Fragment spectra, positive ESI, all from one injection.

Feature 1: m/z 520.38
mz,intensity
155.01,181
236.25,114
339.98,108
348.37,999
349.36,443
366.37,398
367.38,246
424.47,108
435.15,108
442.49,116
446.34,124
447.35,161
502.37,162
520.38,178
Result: The ion is C27H55NO6P+. A better scan would help confirm this. RT 462 s.

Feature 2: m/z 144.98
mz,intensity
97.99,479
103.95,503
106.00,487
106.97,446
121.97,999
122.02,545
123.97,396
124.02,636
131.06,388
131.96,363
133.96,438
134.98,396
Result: Best ion formula, uncertain: C5H2N2NaS+. The call may need more than this one scan. RT 471 s.

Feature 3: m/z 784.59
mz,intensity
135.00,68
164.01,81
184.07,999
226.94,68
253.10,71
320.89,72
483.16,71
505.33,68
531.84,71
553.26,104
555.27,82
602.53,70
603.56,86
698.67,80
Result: Probably PC 36:3, C44H82NO8P, as [M+H]+. RT 489 s.

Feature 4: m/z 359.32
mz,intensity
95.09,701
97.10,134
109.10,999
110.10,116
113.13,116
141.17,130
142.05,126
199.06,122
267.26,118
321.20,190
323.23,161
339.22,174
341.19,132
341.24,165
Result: Best ion formula, uncertain: C21H43O4+. RT 497 s.

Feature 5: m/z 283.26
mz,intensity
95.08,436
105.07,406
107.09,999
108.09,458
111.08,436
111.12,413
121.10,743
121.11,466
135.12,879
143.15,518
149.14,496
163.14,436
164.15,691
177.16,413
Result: Best ion formula, uncertain: C18H35O2+. RT 500 s.

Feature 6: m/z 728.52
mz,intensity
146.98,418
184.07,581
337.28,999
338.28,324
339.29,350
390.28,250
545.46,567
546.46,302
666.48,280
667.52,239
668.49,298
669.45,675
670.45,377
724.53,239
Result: Best ion formula, uncertain: C38H76NNaO8P+. Another ion of the same compound would help confirm this. RT 509 s.

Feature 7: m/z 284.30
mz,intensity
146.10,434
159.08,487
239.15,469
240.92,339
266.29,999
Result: Best ion formula, uncertain: C18H38NO+. RT 556 s.

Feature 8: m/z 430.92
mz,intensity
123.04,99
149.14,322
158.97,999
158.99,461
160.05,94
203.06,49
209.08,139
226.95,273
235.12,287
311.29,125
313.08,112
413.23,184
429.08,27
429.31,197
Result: Likely inorganic or metal-containing ion. A better scan would help confirm this. RT 559 s.

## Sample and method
Species: Homo sapiens
Mass spectrometer: maXis
Preparation in this study: Sputum extracted sequentially with ethyl acetate then methanol, dried and redissolved in methanol. Bruker maXis qTOF, water/acetonitrile gradient with 0.1% formic acid, 840 s run, positive ion data-dependent MS/MS.
Sample: clinical group: cystic fibrosis; material: sputum; method: Bruker maXis qTOF, positive mode, LC-MS/MS; extract: ethyl acetate then methanol
Title: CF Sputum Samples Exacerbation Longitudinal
Tags: cystic fibrosis, sputum
Repository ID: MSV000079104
